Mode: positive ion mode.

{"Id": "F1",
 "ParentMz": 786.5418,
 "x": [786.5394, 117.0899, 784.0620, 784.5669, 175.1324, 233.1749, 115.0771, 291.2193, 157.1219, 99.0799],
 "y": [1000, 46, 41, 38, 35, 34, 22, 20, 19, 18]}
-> Ion formula probably C46H77NO7P+. A better scan would help confirm this. Eluted at 8.3 min.

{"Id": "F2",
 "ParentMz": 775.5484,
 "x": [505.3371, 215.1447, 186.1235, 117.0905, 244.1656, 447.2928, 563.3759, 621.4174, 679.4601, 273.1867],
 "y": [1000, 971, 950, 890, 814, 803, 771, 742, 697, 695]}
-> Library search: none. No confident formula. Eluted at 8.3 min.

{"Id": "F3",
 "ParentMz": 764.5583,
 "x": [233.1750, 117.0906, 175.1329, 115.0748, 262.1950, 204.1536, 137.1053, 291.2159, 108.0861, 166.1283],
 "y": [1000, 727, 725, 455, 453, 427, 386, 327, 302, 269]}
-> Tentatively the lipid PC O-36:6 (C44H78NO7P, [M+H]+). A better scan would help confirm this. Eluted at 8.3 min.
Annotated peaks: 233.1750 = C12H25O4+ | 175.1329 = C9H19O3+ | 117.0906 = C6H13O2+ | 115.0748 = C6H11O2+

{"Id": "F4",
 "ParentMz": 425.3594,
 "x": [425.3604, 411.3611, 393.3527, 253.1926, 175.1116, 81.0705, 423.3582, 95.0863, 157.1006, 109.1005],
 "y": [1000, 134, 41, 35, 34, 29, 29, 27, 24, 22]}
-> Ion formula probably C24H50NaO4+. This ion alone may not settle the call. Eluted at 8.4 min.

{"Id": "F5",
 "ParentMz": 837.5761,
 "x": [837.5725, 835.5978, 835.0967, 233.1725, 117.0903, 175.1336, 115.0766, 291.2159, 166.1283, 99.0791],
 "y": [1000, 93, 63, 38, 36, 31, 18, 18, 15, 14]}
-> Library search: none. No confident formula. Eluted at 8.4 min.

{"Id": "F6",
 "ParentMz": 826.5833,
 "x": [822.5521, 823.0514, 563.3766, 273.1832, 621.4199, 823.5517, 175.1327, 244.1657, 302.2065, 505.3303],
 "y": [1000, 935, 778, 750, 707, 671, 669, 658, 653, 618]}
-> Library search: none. No confident formula. Eluted at 8.4 min.

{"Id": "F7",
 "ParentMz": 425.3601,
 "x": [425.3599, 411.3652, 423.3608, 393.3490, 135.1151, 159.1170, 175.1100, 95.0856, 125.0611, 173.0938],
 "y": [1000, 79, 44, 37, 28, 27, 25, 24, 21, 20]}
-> Composition C24H50NaO4+; not identified further. This ion alone may not settle the call. Eluted at 8.4 min.

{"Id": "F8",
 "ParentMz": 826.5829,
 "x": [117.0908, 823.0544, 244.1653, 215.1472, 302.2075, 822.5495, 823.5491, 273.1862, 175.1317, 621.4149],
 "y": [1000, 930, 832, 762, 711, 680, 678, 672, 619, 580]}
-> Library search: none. No confident formula. Low-mass fragments fit 117.0908 C6H13O2+. Eluted at 8.4 min.

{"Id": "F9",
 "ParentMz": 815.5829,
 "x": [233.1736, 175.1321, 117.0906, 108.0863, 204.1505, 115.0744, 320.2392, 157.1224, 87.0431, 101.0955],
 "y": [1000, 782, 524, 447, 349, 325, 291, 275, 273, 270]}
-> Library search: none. No confident formula. Low-mass fragments fit 157.1224 C9H17O2+, 87.0431 C4H7O2+. Eluted at 8.4 min.

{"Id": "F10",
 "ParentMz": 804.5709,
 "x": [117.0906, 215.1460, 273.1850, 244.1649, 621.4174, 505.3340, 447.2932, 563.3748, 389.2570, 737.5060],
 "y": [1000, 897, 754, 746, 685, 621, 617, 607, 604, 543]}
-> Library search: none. No confident formula. Eluted at 8.4 min.

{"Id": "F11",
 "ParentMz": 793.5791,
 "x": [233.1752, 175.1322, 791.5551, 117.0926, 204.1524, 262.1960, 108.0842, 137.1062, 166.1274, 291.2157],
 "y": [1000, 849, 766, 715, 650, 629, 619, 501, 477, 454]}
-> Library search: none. No confident formula. Low-mass fragments fit 137.1062 C8H13N2+. Eluted at 8.4 min.

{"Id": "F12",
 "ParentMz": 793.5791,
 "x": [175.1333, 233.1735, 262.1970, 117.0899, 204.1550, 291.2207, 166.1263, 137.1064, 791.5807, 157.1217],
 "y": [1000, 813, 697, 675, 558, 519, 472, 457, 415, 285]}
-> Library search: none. No confident formula. Low-mass fragments fit 137.1064 C8H13N2+. Eluted at 8.4 min.

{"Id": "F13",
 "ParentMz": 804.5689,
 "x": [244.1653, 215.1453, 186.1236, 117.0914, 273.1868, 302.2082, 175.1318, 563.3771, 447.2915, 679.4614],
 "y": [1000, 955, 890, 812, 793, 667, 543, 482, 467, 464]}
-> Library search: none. No confident formula. Low-mass fragments fit 117.0914 C6H13O2+. Eluted at 8.4 min.

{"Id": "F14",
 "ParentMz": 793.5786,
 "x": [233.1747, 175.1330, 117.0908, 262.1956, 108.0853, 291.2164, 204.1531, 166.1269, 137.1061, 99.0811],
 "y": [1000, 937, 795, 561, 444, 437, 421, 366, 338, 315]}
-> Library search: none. No confident formula. Low-mass fragments fit 137.1061 C8H13N2+, 117.0908 C6H13O2+, 99.0811 C6H11O+. Eluted at 8.4 min.

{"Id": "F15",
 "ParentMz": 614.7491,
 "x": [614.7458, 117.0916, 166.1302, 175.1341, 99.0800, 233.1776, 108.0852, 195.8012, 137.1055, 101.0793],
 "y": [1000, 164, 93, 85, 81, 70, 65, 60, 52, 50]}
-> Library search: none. No confident formula. Low-mass fragments fit 117.0916 C6H13O2+. Eluted at 8.4 min.

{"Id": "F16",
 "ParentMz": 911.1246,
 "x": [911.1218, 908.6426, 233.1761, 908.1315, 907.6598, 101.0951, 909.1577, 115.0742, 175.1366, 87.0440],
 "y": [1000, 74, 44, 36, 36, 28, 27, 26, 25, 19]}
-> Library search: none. No confident formula. Low-mass fragments fit 87.0440 C4H7O2+. Eluted at 8.5 min.

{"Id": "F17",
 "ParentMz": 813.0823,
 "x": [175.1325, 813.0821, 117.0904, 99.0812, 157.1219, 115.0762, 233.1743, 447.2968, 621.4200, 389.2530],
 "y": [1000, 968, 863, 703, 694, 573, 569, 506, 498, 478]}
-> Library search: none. No confident formula. Eluted at 8.5 min.

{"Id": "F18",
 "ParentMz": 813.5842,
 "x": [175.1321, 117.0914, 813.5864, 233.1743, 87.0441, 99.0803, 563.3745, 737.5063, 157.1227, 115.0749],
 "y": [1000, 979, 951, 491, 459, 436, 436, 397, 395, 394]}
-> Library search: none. No confident formula. Low-mass fragments fit 157.1227 C9H17O2+, 117.0914 C6H13O2+, 99.0803 C6H11O+, 87.0441 C4H7O2+. Eluted at 8.5 min.

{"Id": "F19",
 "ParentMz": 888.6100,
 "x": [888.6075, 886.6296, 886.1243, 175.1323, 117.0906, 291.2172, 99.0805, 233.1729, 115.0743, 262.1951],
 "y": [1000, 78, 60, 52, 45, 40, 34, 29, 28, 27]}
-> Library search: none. No confident formula. Low-mass fragments fit 99.0805 C6H11O+. Eluted at 8.5 min.

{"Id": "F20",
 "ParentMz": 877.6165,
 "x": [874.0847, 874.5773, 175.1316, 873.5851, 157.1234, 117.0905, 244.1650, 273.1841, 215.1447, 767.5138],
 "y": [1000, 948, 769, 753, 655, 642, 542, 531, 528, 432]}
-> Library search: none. No confident formula. Eluted at 8.5 min.

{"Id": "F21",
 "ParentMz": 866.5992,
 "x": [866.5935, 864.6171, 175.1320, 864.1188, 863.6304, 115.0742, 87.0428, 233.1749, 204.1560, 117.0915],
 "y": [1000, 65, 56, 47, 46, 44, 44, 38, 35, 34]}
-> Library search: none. No confident formula. Low-mass fragments fit 117.0915 C6H13O2+. Eluted at 8.5 min.

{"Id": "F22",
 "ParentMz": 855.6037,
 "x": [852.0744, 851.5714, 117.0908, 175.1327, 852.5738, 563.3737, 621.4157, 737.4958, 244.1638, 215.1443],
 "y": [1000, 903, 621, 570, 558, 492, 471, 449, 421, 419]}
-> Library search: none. No confident formula. Low-mass fragments fit 117.0908 C6H13O2+. Eluted at 8.5 min.

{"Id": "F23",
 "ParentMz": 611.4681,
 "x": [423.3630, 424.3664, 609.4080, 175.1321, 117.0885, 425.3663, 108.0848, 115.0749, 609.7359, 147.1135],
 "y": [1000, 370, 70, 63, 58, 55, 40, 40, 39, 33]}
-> Ion formula probably C39H63O5+. A better scan would help confirm this. Eluted at 8.5 min.
Annotated peaks: 423.3630 = C30H47O+ | 175.1321 = C9H19O3+

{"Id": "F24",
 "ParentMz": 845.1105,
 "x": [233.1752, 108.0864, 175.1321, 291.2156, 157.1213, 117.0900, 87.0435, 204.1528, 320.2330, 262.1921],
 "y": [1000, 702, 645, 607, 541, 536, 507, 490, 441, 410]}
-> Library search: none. No confident formula. Low-mass fragments fit 87.0435 C4H7O2+. Eluted at 8.5 min.

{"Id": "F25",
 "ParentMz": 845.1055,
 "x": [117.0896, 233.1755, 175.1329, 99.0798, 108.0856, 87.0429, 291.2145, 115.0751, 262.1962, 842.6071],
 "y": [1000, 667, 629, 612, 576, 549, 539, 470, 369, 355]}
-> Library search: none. No confident formula. Eluted at 8.5 min.

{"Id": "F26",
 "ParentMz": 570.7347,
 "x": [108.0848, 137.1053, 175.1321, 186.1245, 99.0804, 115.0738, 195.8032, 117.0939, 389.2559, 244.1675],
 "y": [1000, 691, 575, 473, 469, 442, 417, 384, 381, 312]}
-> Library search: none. No confident formula. Low-mass fragments fit 99.0804 C6H11O+. Eluted at 8.6 min.

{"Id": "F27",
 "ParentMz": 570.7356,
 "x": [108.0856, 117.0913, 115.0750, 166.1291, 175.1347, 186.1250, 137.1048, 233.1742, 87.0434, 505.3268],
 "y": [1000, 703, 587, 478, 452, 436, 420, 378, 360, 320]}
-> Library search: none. No confident formula. Low-mass fragments fit 117.0913 C6H13O2+, 87.0434 C4H7O2+. Eluted at 8.6 min.

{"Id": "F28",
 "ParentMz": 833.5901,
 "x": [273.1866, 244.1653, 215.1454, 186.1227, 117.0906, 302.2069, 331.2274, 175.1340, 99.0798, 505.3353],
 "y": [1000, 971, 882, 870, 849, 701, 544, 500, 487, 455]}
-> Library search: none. No confident formula. Eluted at 8.6 min.

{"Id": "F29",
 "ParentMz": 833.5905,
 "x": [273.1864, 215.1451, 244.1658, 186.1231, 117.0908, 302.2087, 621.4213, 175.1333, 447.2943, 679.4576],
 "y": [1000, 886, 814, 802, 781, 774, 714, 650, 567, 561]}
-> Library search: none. No confident formula. Low-mass fragments fit 117.0908 C6H13O2+. Eluted at 8.6 min.

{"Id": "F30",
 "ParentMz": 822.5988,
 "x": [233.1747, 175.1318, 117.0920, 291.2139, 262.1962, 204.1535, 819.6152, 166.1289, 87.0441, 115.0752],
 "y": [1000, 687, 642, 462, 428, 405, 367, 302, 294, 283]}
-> Ion formula probably C47H85NO8P+. A better scan would help confirm this. Eluted at 8.6 min.

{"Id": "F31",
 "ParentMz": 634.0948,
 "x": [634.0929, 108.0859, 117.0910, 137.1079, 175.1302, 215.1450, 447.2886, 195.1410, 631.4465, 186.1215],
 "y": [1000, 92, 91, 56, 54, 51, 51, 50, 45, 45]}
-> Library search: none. No confident formula. Low-mass fragments fit 137.1079 C8H13N2+, 117.0910 C6H13O2+. Eluted at 8.6 min.

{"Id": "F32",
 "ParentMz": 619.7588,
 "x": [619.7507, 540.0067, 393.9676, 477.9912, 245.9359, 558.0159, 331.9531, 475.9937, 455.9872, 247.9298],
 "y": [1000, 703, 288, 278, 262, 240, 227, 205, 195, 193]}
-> Reads as inorganic or metal-containing ion. Eluted at 8.6 min.

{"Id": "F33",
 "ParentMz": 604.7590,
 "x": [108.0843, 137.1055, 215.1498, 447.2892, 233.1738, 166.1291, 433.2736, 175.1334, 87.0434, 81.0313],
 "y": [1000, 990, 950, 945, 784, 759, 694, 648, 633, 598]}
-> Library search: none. No confident formula. Low-mass fragments fit 87.0434 C4H7O2+. Eluted at 8.6 min.

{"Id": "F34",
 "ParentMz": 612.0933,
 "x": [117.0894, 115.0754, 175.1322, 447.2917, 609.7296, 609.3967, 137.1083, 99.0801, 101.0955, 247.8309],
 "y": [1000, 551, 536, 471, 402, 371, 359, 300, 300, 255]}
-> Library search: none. No confident formula. Low-mass fragments fit 115.0754 C6H11O2+. Eluted at 8.7 min.
